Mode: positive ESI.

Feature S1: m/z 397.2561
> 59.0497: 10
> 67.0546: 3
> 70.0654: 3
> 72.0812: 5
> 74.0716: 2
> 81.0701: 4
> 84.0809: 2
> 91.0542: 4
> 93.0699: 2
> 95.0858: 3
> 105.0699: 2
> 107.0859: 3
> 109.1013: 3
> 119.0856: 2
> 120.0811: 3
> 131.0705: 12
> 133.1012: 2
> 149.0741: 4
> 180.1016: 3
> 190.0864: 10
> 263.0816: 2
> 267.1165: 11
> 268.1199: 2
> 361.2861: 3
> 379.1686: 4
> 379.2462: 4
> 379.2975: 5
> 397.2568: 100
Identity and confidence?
Mass differences fit H2O to 379.2462. By mass alone: 120.0811 C8H10N+, 119.0856 C9H11+, 109.1013 C8H13+, 107.0859 C8H11+, 105.0699 C8H9+, 95.0858 C7H11+, 93.0699 C7H9+, 91.0542 C7H7+, 84.0809 C5H10N+, 81.0701 C6H9+, 74.0716 C2H8N3+, 72.0812 C4H10N+, 70.0654 C4H8N+, 67.0546 C5H7+, 59.0497 C3H7O+. Observed at 3.3 min.

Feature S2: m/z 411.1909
> 72.0811: 4
> 89.1074: 4 C4H13N2+
> 145.0285: 23 C9H5O2+
> 147.0441: 38 C9H7O2+ coumaroyl acylium
> 148.0475: 3
> 177.0547: 100 C10H9O3+ feruloyl acylium
> 178.0581: 10
> 189.1121: 3
> 218.1179: 6 C13H16NO2+ from *CCCCNC(=O)C=Cc1ccc(O)cc1
> 235.1443: 27 C13H19N2O2+ from *NCCCCNC(=O)C=Cc1ccc(O)cc1
> 236.1477: 4
> 248.1280: 3
> 265.1545: 20 C14H21N2O3+ (C9H6O2 lost)
> 266.1576: 3
> 277.2156: 3
> 411.1909: 3 C23H27N2O5+ (precursor)
Best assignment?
Likely COc1cc(C=CC(=O)NCCCCNC(=O)C=Cc2ccc(O)cc2)ccc1O (C23H26N2O5, [M+H]+). Class: Cinnamic acids and derivatives. (p = 0.72). Observed at 3.1 min.
Possible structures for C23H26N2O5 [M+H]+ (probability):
  0.72 COc1cc(C=CC(=O)NCCCCNC(=O)C=Cc2ccc(O)cc2)ccc1O
  0.04 Coumaroyl feruloylputrescine, COc1cc(C=CC(=O)N(CCCCN)C(=O)C=Cc2ccc(O)cc2)ccc1O
  0.24 not listed

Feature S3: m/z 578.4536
> 72.0811: 8 C4H10N+
> 84.0809: 6 C5H10N+
> 86.0965: 7 C5H12N+
> 89.0598: 14
> 95.0856: 5 C7H11+
> 100.0758: 32 C5H10NO+
> 116.0706: 6 C5H10NO2+
> 126.0220: 30
> 133.0858: 7
> 159.1173: 9 C12H15+
> 171.1496: 6 C9H19N2O+
> 180.1018: 6 C10H14NO2+
> 199.1481: 6 C15H19+
> 208.0639: 7 C13H8N2O+•
> 209.1321: 9 C16H17+
> 213.1635: 5 C16H21+
> 227.1432: 6 C16H19O+
> 311.1392: 5
> 319.2412: 13
> 337.2519: 20
> 338.2550: 5
> 430.3313: 7 C27H44NO3+ (C6H16N2O2 lost)
> 448.3431: 22 C27H46NO4+ (C6H14N2O lost)
> 449.3446: 8
> 462.2675: 32
> 463.2696: 11
> 560.4438: 5 C33H58N3O4+ (H2O lost)
> 578.4526: 100 C33H60N3O5+ (precursor)
What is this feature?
Ion formula C33H60N3O5+; adduct and structure open. (p = 0.98). Observed at 3.1 min.

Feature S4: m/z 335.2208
> 81.0701: 38 C6H9+
> 95.0856: 42 C7H11+
> 105.0697: 22 C8H9+
> 107.0856: 34 C8H11+
> 109.1013: 47 C8H13+
> 110.0714: 49
> 119.0856: 26 C9H11+
> 121.1012: 30
> 124.0759: 23
> 130.0652: 100
> 133.1012: 23
> 135.1167: 20 C10H15+
> 145.1012: 21 C11H13+ (C9H18O4 lost)
> 147.1169: 23 C11H15+ (C9H16O4 lost)
> 149.0961: 25 C10H13O+ (C10H18O3 lost)
> 152.0819: 28
> 156.0770: 56
> 201.1640: 27 C15H21+ (C5H10O4 lost)
> 210.1127: 67
> 219.1747: 22 C15H23O+ (C5H8O3 lost)
> 237.1850: 49 C15H25O2+ (C5H6O2 lost)
> 247.1690: 33 C16H23O2+ (C4H8O2 lost)
> 259.2052: 27 C18H27O+ (C2H4O3 lost)
> 271.2064: 27 C19H27O+ (CH2O2 + H2O lost)
> 285.1230: 45
> 305.2112: 21 C19H29O3+ (CH2O lost)
> 317.2101: 36 C20H29O3+ (H2O lost)
> 335.2202: 23 C20H31O4+ (precursor)
What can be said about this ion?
Best ion formula, uncertain: C20H31O4+. (p = 0.59). Observed at 3.2 min.

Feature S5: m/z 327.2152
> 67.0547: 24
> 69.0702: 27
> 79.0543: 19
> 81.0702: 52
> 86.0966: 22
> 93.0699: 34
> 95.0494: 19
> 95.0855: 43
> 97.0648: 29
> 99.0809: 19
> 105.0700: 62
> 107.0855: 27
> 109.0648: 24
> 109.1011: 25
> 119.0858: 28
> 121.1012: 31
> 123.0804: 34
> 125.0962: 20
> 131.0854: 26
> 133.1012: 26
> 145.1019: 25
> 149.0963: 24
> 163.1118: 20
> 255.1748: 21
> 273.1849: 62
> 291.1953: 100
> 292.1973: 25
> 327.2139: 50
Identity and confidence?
Mass differences fit 2 H2O to 291.1953, 3 H2O to 273.1849. By mass alone: 145.1019 C11H13+, 131.0854 C10H11+, 119.0858 C9H11+, 109.1011 C8H13+, 107.0855 C8H11+, 105.0700 C8H9+, 99.0809 C6H11O+, 95.0855 C7H11+, 95.0494 C6H7O+, 93.0699 C7H9+, 86.0966 C5H12N+, 81.0702 C6H9+, 79.0543 C6H7+, 69.0702 C5H9+, 67.0547 C5H7+. Observed at 3.2 min.

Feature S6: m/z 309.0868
> 206.0837: 5
> 235.0866: 2
> 263.0812: 100 C16H11N2O2+ (CH2O2 lost)
> 264.0845: 20
> 281.0916: 45 C16H13N2O3+ (CO lost)
> 282.0948: 9
> 309.0863: 96 C17H13N2O4+ (precursor)
What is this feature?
Likely Flazin, O=C(O)c1cc2c([nH]c3ccccc32)c(-c2ccc(CO)o2)n1 (C17H12N2O4, [M+H]+). (p = 0.75). Observed at 3.2 min.
Possible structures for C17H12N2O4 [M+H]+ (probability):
  0.75 Flazin, O=C(O)c1cc2c([nH]c3ccccc32)c(-c2ccc(CO)o2)n1
  0.25 not listed

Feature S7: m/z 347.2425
> 60.0448: 24
> 67.0546: 33 C5H7+
> 69.0702: 36 C5H9+
> 71.0495: 34 C4H7O+
> 79.0544: 25 C6H7+
> 81.0701: 55 C6H9+
> 83.0857: 41 C6H11+
> 93.0699: 43 C7H9+
> 95.0855: 57 C7H11+
> 97.1012: 24 C7H13+
> 105.0698: 30 C8H9+
> 107.0856: 54 C8H11+
> 109.0648: 39 C7H9O+
> 109.1014: 36 C8H13+
> 111.0805: 30 C7H11O+
> 119.0856: 38 C9H11+
> 121.1013: 51
> 123.0805: 31 C8H11O+
> 125.0960: 35 C8H13O+
> 131.0858: 29 C10H11+
> 133.1012: 29
> 139.1116: 30 C9H15O+
> 145.1011: 30 C11H13+
> 147.1168: 29 C11H15+
> 215.0819: 30
> 267.1049: 82
> 275.2001: 100 C18H27O2+ (H8O4 lost)
> 293.2103: 54 C18H29O3+ (3 H2O lost)
What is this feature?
A weak lead: FA 18:1;O4, C18H34O6, [M+H]+. (p = 0.51). Observed at 3.1 min.

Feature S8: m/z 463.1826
> 81.0700: 4 C6H9+
> 85.0650: 3 C5H9O+
> 93.0700: 3 C7H9+
> 95.0855: 4 C7H11+
> 104.0706: 8 C4H10NO2+
> 107.0856: 4 C8H11+
> 109.1012: 2 C8H13+
> 119.0854: 3 C9H11+
> 121.1013: 3
> 126.0220: 23
> 133.1010: 3
> 145.1012: 4 C11H13+
> 147.1170: 4 C11H15+
> 150.0583: 4
> 157.1015: 4 C12H13+
> 159.1172: 5 C12H15+
> 161.1328: 3 C12H17+
> 185.1324: 3 C14H17+
> 199.1480: 5 C15H19+
> 208.0640: 6 C13H8N2O+•
> 209.1326: 7 C16H17+
> 213.1638: 5 C16H21+
> 227.1434: 6 C16H19O+
> 227.1795: 4 C17H23+
> 319.2420: 8
> 337.2523: 15
> 338.2564: 5
> 463.1840: 100 C24H28N2NaO6+ (precursor)
What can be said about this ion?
[M+Na]+ of C24H28N2O6; best candidate, uncertain: Diferuloyl putrescine, COc1cc(C=CC(=O)NCCCCNC(=O)C=Cc2ccc(O)c(OC)c2)ccc1O. This scan alone may not settle the call. (p = 0.61). Observed at 3.2 min.
Possible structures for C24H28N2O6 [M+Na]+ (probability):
  0.61 Diferuloyl putrescine, COc1cc(C=CC(=O)NCCCCNC(=O)C=Cc2ccc(O)c(OC)c2)ccc1O
  0.04 COc1ccc(C=CC(=O)NCCCCNC(=O)C=Cc2ccc(OC)c(O)c2)cc1O
  0.35 not listed

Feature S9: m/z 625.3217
> 70.0656: 14 C4H8N+
> 86.0965: 13 C5H12N+
> 89.0597: 11
> 116.0707: 12 C5H10NO2+
> 120.0808: 11 C8H10N+
> 124.0757: 17 C7H10NO+
> 138.0913: 14 C8H12NO+
> 166.0863: 14 C9H12NO2+
> 180.1018: 80 C10H14NO2+
> 181.1053: 14
> 299.1368: 13
> 301.1542: 25 C17H21N2O3+
> 303.1708: 19 C17H23N2O3+
> 343.1654: 13 C19H23N2O4+
> 344.1702: 18 C16H26NO7+
> 359.1610: 20 C19H23N2O5+
> 377.1709: 100 C19H25N2O6+
> 378.1740: 20
> 465.2228: 12 C23H33N2O8+ (C10H12N2 lost)
> 466.2318: 21 C26H32N3O5+ (C7H13NO3 lost)
> 467.2374: 47 C23H35N2O8+ (C10H10N2 lost)
> 468.2452: 21 C23H36N2O8+•
> 470.2281: 40 C25H32N3O6+ (C8H13NO2 lost)
> 471.2318: 13
> 482.2280: 11 C26H32N3O6+ (C7H13NO2 lost)
> 500.2393: 76 C26H34N3O7+ (C7H11NO lost)
> 501.2427: 26
> 592.3232: 13
Annotation?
Likely formula C33H44N4O8 ([M+H]+, ion C33H45N4O8+). (p = 0.77). Observed at 3.2 min.

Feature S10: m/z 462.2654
> 81.0700: 9 C6H9+
> 95.0856: 11 C7H11+
> 105.0699: 9 C8H9+
> 107.0856: 13 C8H11+
> 109.1012: 9 C8H13+
> 119.0856: 9 C9H11+
> 126.0220: 100 C2H8NO3S+
> 133.1012: 11
> 145.1012: 11 C11H13+
> 157.1012: 10 C12H13+
> 159.1169: 18 C12H15+
> 171.1167: 9 C13H15+
> 185.1325: 12 C14H17+
> 199.1481: 21 C15H19+
> 208.0639: 25 C7H14NO4S+
> 209.1326: 35 C16H17+
> 211.1480: 10 C16H19+
> 213.1638: 18 C16H21+
> 225.1639: 9 C17H21+
> 227.1434: 28 C16H19O+
> 227.1786: 13 C17H23+
> 241.1952: 11 C18H25+
> 308.1122: 37
> 319.2418: 36 C24H31+ (C2H9NO4S lost)
> 320.2451: 11
> 337.2523: 65 C24H33O+ (C2H7NO3S lost)
> 338.2558: 18
> 462.2671: 66 C26H40NO4S+ (precursor)
Annotation?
Best ion formula, uncertain: C26H40NO4S+. May be an in-source fragment. (p = 0.64). Observed at 3.1 min.

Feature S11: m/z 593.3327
> 271.1437: 3
> 285.1593: 6 C17H21N2O2+
> 343.1655: 42 C19H23N2O4+
> 344.1725: 100 C19H24N2O4+•
> 345.1762: 18
> 468.2487: 10 C26H34N3O5+ (C7H11NO lost)
> 469.2552: 8
> 593.3334: 21 C33H45N4O6+ (precursor)
What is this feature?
Likely formula C33H44N4O6 ([M+H]+, ion C33H45N4O6+). (p = 0.74). Observed at 3.2 min.
Possible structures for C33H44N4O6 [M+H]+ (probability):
  0.16 CCC1=C(C)C(Cc2[nH]c(C=C3N=C(CC4NC(=O)C(C)C4CC)C(C)=C3CCC(=O)O)c(CCC(=O)O)c2C)NC1=O (in silico)
  0.84 not listed

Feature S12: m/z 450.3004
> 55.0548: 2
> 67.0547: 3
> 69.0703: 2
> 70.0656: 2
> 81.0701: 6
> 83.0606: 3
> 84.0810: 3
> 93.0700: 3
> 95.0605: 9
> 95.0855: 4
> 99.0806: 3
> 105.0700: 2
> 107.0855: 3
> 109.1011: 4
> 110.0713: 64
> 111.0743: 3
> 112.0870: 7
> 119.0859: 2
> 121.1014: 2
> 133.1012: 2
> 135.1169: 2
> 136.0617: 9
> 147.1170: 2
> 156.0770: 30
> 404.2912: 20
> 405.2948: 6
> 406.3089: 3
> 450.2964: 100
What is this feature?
By mass alone: 109.1011 C8H13+, 107.0855 C8H11+, 95.0855 C7H11+, 95.0605 C5H7N2+, 84.0810 C5H10N+, 83.0606 C4H7N2+, 81.0701 C6H9+. Observed at 3.3 min.

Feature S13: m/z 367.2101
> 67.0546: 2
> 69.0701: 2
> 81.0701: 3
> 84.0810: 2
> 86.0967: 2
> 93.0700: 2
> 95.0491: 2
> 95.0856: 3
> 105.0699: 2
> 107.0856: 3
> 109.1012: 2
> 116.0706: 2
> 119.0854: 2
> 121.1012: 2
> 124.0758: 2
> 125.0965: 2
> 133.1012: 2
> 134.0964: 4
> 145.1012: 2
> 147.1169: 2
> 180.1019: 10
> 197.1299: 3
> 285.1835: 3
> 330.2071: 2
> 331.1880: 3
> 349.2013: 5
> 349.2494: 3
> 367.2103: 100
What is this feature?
Mass differences fit H2O to 349.2013, 2 H2O to 331.1880. By mass alone: 147.1169 C11H15+, 145.1012 C11H13+, 134.0964 C9H12N+, 125.0965 C8H13O+, 119.0854 C9H11+, 116.0706 C5H10NO2+, 109.1012 C8H13+, 107.0856 C8H11+, 105.0699 C8H9+, 95.0856 C7H11+, 93.0700 C7H9+, 86.0967 C5H12N+, 84.0810 C5H10N+, 81.0701 C6H9+, 69.0701 C5H9+, 67.0546 C5H7+. Observed at 3.2 min.

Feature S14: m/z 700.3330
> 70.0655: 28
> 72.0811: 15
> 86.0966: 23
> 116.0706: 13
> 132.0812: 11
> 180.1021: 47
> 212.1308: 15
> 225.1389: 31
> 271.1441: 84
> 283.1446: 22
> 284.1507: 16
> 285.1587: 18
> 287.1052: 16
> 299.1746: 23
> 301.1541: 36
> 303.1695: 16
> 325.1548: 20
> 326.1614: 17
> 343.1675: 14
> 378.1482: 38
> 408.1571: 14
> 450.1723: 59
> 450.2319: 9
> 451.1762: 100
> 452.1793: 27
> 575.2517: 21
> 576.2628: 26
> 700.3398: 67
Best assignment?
By mass alone: 132.0812 C9H10N+, 116.0706 C5H10NO2+, 86.0966 C5H12N+, 72.0811 C4H10N+, 70.0655 C4H8N+. Observed at 3.2 min.

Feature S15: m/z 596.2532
> 126.0219: 24 C2H8NO3S+
> 159.1171: 4
> 180.1016: 3
> 185.1327: 3
> 199.1483: 4 C15H19+
> 208.0640: 6 C7H14NO4S+
> 209.1326: 9 C16H17+
> 213.1637: 3
> 227.1427: 9 C16H19O+
> 227.1776: 3
> 272.1465: 3
> 285.1587: 4
> 286.1625: 6 C18H24NS+
> 287.1648: 3
> 319.2419: 10 C24H31+
> 320.2447: 3
> 337.2521: 20 C24H33O+
> 338.2556: 6
> 343.1655: 14
> 344.1711: 64
> 345.1752: 100
> 346.1788: 74
> 347.1815: 10
> 462.2670: 29 C22H40NO9+ (C4H6OS2 lost)
> 463.2699: 10
> 469.2520: 6
> 470.2561: 16 C24H40NO6S+ (C2H6O4S lost)
> 471.2620: 9
What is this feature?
[M+H]+ of C26H45NO10S2; a weak lead is 3-Sulfocholyltaurine, CC(CCC(=O)NCCS(=O)(=O)O)C1CCC2C3C(O)CC4CC(OS(=O)(=O)O)CCC4(C)C3CC(O)C12C or something close to it. Class: Steroids and steroid derivatives. (p = 0.51). Observed at 3.2 min.
Possible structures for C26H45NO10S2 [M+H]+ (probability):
  0.13 3-Sulfocholyltaurine, CC(CCC(=O)NCCS(=O)(=O)O)C1CCC2C3C(O)CC4CC(OS(=O)(=O)O)CCC4(C)C3CC(O)C12C
  0.06 CC(CCC(=O)NCCS(=O)(=O)O)C1CCC2C3C(OS(=O)(=O)O)CC4CC(O)CCC4(C)C3CC(O)C12C
  0.03 CC(CCC(=O)NCCS(=O)(=O)O)C1CCC2C3C(OS(=O)(=O)O)C(O)C4CC(O)CCC4(C)C3CCC12C
  0.78 not listed

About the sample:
Species: Mus musculus
MS platform: Q Exactive
Study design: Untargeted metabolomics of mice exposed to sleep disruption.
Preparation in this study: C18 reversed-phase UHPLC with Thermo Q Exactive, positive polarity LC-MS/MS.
Treatment: sleep disruption (group not specified)
Strain: C57BL/6N
Method: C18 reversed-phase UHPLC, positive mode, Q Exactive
Project: ONR MouseStudy
Accession: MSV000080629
